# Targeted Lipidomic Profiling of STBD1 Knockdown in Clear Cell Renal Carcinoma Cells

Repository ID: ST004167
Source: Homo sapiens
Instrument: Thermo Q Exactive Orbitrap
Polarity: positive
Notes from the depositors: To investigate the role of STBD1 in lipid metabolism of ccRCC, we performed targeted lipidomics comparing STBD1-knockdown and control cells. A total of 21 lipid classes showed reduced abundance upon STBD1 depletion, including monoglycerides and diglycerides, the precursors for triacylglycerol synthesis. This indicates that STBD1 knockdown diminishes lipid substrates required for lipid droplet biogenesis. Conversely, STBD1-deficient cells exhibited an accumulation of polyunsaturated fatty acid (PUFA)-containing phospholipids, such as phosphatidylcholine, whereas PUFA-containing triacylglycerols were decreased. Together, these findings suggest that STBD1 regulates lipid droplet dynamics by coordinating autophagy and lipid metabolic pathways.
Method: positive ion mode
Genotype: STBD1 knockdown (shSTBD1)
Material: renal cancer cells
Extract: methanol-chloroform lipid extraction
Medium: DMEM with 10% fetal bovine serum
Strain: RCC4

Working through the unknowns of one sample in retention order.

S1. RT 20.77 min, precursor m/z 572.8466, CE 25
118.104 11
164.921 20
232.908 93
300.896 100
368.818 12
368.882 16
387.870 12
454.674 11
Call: Likely inorganic or metal-containing ion.

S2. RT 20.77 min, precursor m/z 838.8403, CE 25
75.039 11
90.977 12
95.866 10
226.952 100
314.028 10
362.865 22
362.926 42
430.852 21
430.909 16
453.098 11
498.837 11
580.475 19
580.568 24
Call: Reads as salt cluster ion (C12H8O20F6Na11+). This scan alone may not settle the call.

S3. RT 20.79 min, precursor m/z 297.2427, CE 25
79.055 14 C6H7+
81.071 14 C6H9+
95.086 29 C7H11+
106.930 13
109.101 15 C8H13+
121.102 19 C9H13+
169.159 30 C11H21O+
243.211 22 C18H27+ loss of 3 H2O
261.221 16
279.231 100
297.241 14 C18H33O3+ (precursor)
Call: The ion is C18H33O3+.

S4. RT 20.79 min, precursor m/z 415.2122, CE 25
90.977 3
119.086 100 C9H11+
164.921 3
223.746 3
267.124 4
Call: [M+H-H2O]+ of C24H32O7; a weak lead is Schizandrin, COc1cc2c(c(OC)c1OC)-c1c(cc(OC)c(OC)c1OC)CC(C)(O)C(C)C2 or something close to it.
Structure candidates for C24H32O7 [M+H-H2O]+, most likely first: Schizandrin, COc1cc2c(c(OC)c1OC)-c1c(cc(OC)c(OC)c1OC)CC(C)(O)C(C)C2: 41%; other: 59%

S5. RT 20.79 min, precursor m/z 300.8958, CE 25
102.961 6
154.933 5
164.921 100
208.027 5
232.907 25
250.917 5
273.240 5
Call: Likely inorganic or metal-containing ion.

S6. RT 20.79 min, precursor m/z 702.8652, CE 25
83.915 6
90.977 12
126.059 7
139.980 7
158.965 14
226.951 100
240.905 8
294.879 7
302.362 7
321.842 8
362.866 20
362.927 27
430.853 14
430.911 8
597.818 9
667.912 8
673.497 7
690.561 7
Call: Reads as salt cluster ion (C10O10F15Na6+).

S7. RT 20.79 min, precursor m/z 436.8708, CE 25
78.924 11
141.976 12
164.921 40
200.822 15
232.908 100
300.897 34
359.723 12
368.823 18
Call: Likely inorganic or metal-containing ion.

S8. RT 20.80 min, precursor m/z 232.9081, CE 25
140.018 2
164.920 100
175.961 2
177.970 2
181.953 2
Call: Likely inorganic or metal-containing ion.

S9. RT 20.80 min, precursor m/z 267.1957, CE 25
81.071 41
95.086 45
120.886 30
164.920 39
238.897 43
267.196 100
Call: Best ion formula, uncertain: C16H27O3+.

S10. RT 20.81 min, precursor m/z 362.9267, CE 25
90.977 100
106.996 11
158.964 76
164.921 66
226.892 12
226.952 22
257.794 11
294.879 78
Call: Likely inorganic or metal-containing ion.

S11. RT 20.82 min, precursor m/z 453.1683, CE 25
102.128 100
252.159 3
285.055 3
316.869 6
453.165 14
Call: Best ion formula, uncertain: C24H30KO6+. Another ion of the same compound would help confirm this. Some main peaks are unassigned, so the spectrum may be mixed. The spectrum may be mixed.

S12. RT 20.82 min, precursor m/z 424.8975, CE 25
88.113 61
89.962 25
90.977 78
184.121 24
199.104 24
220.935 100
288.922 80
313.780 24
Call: Likely inorganic or metal-containing ion.

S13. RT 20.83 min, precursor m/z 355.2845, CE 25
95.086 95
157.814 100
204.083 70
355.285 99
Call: Best ion formula, uncertain: C21H39O4+.

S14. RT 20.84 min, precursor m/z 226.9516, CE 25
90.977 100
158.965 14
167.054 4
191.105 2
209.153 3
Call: Reads as salt cluster ion (C3HO4F3Na3+).

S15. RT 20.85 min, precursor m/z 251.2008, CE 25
81.070 17 C6H9+
93.071 20 C7H9+
95.086 27 C7H11+
97.066 13 C6H9O+
105.070 9 C8H9+
107.086 11 C8H11+
109.102 15 C8H13+
113.097 9 C7H13O+
119.085 14 C9H11+
121.101 19 C9H13+
127.112 9 C8H15O+
133.102 13 C10H13+
135.081 15 C9H11O+
145.101 9
147.117 15 C11H15+
149.096 9 C10H13O+
149.132 8 C11H17+
215.179 27
223.978 20
233.191 25 C16H25O+ loss of H2O
241.988 33
251.200 100 C16H27O2+ (precursor)
Call: The ion is C16H27O2+.

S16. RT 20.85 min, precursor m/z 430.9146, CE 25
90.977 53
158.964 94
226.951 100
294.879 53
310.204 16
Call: Likely inorganic or metal-containing ion.

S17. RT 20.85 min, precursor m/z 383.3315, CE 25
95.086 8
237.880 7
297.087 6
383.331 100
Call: Best ion formula, uncertain: C27H43O+. This scan alone may not settle the call.

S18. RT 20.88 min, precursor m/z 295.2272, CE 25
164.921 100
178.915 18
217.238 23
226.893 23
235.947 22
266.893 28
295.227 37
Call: Best ion formula, uncertain: C18H31O3+. This scan alone may not settle the call. Some main peaks are unassigned, so the spectrum may be mixed. The spectrum may be mixed.

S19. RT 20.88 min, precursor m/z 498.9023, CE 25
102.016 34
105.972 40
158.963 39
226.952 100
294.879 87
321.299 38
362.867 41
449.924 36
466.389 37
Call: Likely inorganic or metal-containing ion.

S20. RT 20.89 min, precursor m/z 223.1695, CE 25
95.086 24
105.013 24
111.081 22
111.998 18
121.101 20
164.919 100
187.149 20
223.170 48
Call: Best ion formula, uncertain: C14H23O2+. This scan alone may not settle the call.

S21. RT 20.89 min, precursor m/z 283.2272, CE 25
89.060 100
121.102 34 C9H13+
130.136 30
154.949 26
210.829 30
228.023 25
265.215 36
280.822 28
Call: C17H31O3+; most likely C17H30O3 as [M+H]+. No structure assigned. This scan alone may not settle the call. The spectrum may be mixed.

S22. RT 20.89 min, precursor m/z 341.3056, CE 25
94.941 93
95.086 100 C7H11+
127.112 97 C8H15O+
Call: Best ion formula, uncertain: C21H41O3+. The spectrum may be mixed.
